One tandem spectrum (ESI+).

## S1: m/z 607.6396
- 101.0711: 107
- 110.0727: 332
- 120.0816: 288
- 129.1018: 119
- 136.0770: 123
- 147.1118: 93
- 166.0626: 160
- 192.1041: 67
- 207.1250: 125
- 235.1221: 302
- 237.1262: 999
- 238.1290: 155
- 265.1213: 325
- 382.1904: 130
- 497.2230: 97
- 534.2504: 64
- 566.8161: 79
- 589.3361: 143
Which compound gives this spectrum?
No confident formula. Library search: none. RT = 192 s

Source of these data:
Organism: Mus musculus
MS platform: impact
Preparation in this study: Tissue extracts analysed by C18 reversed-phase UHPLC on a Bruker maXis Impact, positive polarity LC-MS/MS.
Material: cervix
Method: C18 RP-UHPLC positive maXis Impact
Tags: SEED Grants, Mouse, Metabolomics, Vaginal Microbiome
